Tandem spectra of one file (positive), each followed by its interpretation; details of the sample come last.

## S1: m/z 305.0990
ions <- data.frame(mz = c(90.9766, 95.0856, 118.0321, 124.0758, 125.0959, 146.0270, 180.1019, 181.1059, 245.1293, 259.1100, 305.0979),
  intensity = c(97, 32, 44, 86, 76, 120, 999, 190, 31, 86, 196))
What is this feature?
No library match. No formula scored well. Low-mass fragments fit 125.0959 C8H13O+. Elutes at 3.9 min.

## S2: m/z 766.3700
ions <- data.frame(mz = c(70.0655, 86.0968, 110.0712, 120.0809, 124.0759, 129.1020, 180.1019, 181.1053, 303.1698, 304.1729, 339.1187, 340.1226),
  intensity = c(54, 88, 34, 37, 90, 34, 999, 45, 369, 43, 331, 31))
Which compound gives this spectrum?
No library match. No formula scored well. Low-mass fragments fit 124.0759 C7H10NO+, 86.0968 C5H12N+, 70.0655 C4H8N+. Elutes at 3.9 min.

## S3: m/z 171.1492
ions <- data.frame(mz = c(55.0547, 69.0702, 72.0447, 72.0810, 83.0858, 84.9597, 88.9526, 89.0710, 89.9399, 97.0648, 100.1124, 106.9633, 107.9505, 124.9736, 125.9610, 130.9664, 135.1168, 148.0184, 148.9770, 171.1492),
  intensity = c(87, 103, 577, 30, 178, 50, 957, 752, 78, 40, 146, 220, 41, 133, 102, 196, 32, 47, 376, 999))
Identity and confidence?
Ion C9H19N2O+, likely [M+H]+ of C9H18N2O; structure open. Elutes at 4.0 min.

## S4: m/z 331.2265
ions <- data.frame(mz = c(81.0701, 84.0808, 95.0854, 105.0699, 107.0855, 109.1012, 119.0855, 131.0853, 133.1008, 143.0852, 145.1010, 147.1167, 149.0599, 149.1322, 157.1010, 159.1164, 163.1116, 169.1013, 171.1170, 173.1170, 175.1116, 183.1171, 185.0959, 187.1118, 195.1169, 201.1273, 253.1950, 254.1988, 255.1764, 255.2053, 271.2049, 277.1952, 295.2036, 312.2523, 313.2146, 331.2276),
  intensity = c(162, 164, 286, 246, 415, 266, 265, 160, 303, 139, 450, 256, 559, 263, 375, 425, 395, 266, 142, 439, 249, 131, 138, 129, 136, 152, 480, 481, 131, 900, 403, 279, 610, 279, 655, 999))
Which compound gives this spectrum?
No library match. No formula scored well. Mass differences fit 3 H2O to 277.1952, C2H4O2 to 271.2049. Low-mass fragments fit 173.1170 C9H17O3+, 171.1170 C13H15+, 169.1013 C13H13+, 163.1116 C11H15O+, 159.1164 C12H15+, 157.1010 C12H13+, 149.1322 C11H17+, 147.1167 C11H15+, 145.1010 C11H13+, 143.0852 C11H11+, 133.1008 C10H13+, 131.0853 C10H11+, 119.0855 C9H11+, 109.1012 C8H13+, 107.0855 C8H11+, 105.0699 C8H9+, 95.0854 C7H11+, 84.0808 C5H10N+, 81.0701 C6H9+. Often a marker: 84.0808 (lysine or pipecolate immonium); isomers are possible. Elutes at 3.9 min.

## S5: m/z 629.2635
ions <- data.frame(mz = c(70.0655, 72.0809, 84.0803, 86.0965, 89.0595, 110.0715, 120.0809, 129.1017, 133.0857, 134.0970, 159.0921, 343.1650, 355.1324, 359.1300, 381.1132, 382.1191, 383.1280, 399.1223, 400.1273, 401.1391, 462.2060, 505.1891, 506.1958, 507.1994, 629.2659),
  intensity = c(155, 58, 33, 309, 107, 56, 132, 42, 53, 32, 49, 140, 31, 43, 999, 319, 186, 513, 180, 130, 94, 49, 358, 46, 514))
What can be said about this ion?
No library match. No formula scored well. Low-mass fragments fit 133.0857 C6H13O3+, 120.0809 C8H10N+, 110.0715 C5H8N3+, 89.0595 C4H9O2+, 86.0965 C5H12N+, 72.0809 C4H10N+, 70.0655 C4H8N+. Often a marker: 86.0965 (leucine or isoleucine immonium), 70.0655 (proline immonium); isomers are possible. Elutes at 3.9 min.

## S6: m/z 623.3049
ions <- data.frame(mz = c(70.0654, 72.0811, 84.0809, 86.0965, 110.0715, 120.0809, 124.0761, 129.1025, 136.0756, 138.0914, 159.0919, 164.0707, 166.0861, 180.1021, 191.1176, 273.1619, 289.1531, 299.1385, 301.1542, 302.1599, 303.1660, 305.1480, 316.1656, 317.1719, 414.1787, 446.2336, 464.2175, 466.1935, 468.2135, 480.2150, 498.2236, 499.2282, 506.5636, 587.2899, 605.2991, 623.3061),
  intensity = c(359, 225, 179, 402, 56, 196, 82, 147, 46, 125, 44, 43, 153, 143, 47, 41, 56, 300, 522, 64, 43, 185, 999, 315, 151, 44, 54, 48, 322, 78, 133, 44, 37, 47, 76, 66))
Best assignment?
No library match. No formula scored well. Low-mass fragments fit 138.0914 C8H12NO+, 129.1025 C6H13N2O+, 124.0761 C7H10NO+, 120.0809 C8H10N+, 110.0715 C5H8N3+, 86.0965 C5H12N+, 84.0809 C5H10N+, 72.0811 C4H10N+, 70.0654 C4H8N+. Often a marker: 120.0809 (phenylalanine immonium), 86.0965 (leucine or isoleucine immonium), 84.0809 (lysine or pipecolate immonium); isomers are possible. Elutes at 3.9 min.

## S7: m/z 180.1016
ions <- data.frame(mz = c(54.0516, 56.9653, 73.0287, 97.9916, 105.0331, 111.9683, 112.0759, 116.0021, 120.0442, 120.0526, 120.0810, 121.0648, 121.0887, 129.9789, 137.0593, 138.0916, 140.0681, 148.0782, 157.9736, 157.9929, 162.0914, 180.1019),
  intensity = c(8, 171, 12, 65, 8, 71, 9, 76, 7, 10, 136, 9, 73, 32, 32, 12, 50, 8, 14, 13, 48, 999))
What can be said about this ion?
Ion formula C10H14NO2+; adduct and structure open. Elutes at 3.9 min.

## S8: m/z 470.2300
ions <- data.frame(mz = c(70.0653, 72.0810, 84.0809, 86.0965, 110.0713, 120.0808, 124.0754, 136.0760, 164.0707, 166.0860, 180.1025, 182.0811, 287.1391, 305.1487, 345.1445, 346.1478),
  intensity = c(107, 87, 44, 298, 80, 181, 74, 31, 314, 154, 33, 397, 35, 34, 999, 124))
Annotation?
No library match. No formula scored well. Low-mass fragments fit 124.0754 C7H10NO+, 120.0808 C8H10N+, 110.0713 C5H8N3+, 86.0965 C5H12N+, 72.0810 C4H10N+, 70.0653 C4H8N+. Often a marker: 120.0808 (phenylalanine immonium), 86.0965 (leucine or isoleucine immonium); isomers are possible. Elutes at 3.8 min.

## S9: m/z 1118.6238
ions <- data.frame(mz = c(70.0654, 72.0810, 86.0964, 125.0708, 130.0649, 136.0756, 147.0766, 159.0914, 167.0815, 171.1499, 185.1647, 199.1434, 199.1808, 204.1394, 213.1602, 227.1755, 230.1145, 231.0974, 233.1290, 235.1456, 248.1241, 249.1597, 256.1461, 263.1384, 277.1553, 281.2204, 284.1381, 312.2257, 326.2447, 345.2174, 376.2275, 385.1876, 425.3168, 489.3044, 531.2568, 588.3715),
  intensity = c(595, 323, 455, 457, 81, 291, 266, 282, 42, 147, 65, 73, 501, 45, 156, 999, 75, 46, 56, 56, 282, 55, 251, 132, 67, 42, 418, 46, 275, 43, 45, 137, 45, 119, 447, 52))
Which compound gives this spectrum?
Ion C56H84N11O13+, likely [M+H]+ of C56H83N11O13; structure open. Class: Polypeptides. Confidence 0.74. Elutes at 3.9 min.
Ranked candidates for C56H83N11O13 [M+H]+: CC(C)CC(N)C(=O)NC(CC(C)C)C(=O)NC(C(=O)NC(C(=O)NC(Cc1ccc(O)cc1)C(=O)N1CCCC1C(=O)NC(Cc1c[nH]c2ccccc12)C(=O)NC(C(=O)NC(CCC(N)=O)C(=O)O)C(C)O)C(C)C)C(C)C (in silico): 16%; something else: 84%
Peak assignments: 70.0654 C4H8N+; 72.0810 C4H10N+; 86.0964 C5H12N+; 125.0708 C6H9N2O+; 130.0649 C9H8N+; 136.0756 C8H10NO+; 147.0766 C5H11N2O3+; 159.0914 C10H11N2+; 167.0815 C8H11N2O2+; 171.1499 C9H19N2O+; 185.1647 C10H21N2O+; 199.1434 C10H19N2O2+; 199.1808 C11H23N2O+; 213.1602 C11H21N2O2+; 227.1755 C12H23N2O2+; 231.0974 C9H15N2O5+; 233.1290 C13H17N2O2+; 248.1241 C9H18N3O5+; 249.1597 C14H21N2O2+; 256.1461 C17H20O2+•; 263.1384 C14H19N2O3+; 277.1553 C15H21N2O3+; 281.2204 C12H25N8+; 284.1381 C14H16N6O+•; 312.2257 C12H26N9O+; 326.2447 C17H32N3O3+; 345.2174 C20H29N2O3+; 425.3168 C27H41N2O2+

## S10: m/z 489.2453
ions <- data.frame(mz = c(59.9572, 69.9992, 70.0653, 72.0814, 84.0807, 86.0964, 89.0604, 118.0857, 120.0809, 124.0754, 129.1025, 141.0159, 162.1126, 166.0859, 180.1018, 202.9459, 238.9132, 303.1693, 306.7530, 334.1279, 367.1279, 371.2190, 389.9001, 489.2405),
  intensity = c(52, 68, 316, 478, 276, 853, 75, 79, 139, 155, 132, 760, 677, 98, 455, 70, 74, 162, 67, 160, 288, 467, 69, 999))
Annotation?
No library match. Ranked ion formulas (unconfirmed): C23H33N6O6+ (89% of fragment height). Low-mass fragments fit 162.1126 C7H16NO3+, 129.1025 C6H13N2O+, 124.0754 C7H10NO+, 120.0809 C8H10N+, 118.0857 C5H12NO2+, 86.0964 C5H12N+, 84.0807 C5H10N+, 72.0814 C4H10N+, 70.0653 C4H8N+. Often a marker: 120.0809 (phenylalanine immonium), 86.0964 (leucine or isoleucine immonium), 84.0807 (lysine or pipecolate immonium); isomers are possible. Elutes at 4.0 min.

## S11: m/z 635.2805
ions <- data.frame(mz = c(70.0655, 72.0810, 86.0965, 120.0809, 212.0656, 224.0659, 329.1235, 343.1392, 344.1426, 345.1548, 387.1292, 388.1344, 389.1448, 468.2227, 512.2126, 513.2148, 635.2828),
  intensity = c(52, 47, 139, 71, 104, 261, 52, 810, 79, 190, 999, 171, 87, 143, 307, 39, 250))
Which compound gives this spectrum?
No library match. No formula scored well. Low-mass fragments fit 120.0809 C8H10N+, 86.0965 C5H12N+, 70.0655 C4H8N+. Elutes at 3.9 min.

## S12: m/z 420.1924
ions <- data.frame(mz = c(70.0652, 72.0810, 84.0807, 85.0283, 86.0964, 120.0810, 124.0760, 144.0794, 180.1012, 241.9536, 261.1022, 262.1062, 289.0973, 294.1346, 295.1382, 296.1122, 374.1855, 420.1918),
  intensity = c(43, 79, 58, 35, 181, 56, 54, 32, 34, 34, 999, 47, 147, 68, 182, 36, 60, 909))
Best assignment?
Ion formula probably C24H26N3O4+. Confidence 0.61. Elutes at 4.0 min.
Peak assignments: 70.0652 C4H8N+; 72.0810 C4H10N+; 84.0807 C5H10N+; 86.0964 C5H12N+; 120.0810 C8H10N+; 124.0760 C7H10NO+; 261.1022 C17H13N2O+ (C7H13NO3 lost); 289.0973 C18H13N2O2+ (C6H13NO2 lost); 374.1855 C23H24N3O2+ (CH2O2 lost); 420.1918 precursor

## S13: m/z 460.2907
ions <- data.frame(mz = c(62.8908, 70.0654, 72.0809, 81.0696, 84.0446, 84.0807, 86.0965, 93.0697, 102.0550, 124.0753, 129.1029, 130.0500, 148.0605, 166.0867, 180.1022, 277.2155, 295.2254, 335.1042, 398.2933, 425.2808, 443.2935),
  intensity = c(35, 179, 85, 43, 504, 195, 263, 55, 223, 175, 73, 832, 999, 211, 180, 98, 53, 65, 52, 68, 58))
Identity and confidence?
Ion C23H42NO8+, likely [M+H]+ of C23H41NO8; structure open. Confidence 0.88. Elutes at 4.0 min.
Peak assignments: 70.0654 C4H8N+; 72.0809 C4H10N+; 81.0696 C6H9+; 84.0446 C4H6NO+; 84.0807 C5H10N+; 86.0965 C5H12N+; 93.0697 C7H9+; 102.0550 C4H8NO2+; 124.0753 C7H10NO+; 130.0500 C5H8NO3+; 148.0605 C5H10NO4+; 166.0867 C9H12NO2+; 180.1022 C10H14NO2+; 277.2155 C18H29O2+ (C5H13NO6 lost)

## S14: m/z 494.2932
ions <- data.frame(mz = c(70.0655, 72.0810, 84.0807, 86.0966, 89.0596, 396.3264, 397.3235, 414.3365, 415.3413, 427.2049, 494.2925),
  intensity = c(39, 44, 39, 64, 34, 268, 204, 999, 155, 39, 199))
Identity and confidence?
Ion C27H44NO5S+, likely [M+H]+ of C27H43NO5S; structure open. Confidence 0.80. Elutes at 4.0 min.
Peak assignments: 72.0810 C4H10N+; 86.0966 C5H12N+; 396.3264 C27H42NO+ (H2O4S lost); 414.3365 C27H44NO2+ (SO3 lost); 494.2925 precursor

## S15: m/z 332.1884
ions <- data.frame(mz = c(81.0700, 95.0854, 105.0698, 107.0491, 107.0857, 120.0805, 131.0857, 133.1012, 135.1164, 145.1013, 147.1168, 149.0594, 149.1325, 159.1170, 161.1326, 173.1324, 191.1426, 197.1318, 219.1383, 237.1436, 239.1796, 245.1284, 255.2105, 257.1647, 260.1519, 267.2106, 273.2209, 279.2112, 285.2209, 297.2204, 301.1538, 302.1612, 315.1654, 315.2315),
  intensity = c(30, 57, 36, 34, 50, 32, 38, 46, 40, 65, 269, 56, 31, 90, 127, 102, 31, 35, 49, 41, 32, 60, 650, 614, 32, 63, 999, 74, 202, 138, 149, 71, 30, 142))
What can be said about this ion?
Ion formula probably C16H30NO4S+. A better scan would help confirm this. Much of the strong signal is not assigned to this ion. Elutes at 3.8 min.

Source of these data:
Sample origin: Homo sapiens
Mass spectrometer: Q Exactive
Preparation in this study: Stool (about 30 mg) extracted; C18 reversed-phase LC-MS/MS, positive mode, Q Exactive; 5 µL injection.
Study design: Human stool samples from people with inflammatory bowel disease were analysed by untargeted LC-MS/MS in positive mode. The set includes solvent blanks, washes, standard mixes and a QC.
Material: feces
Method: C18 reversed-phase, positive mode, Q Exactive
Clinical group: inflammatory bowel disease
Title: SEED - Hyperbaric
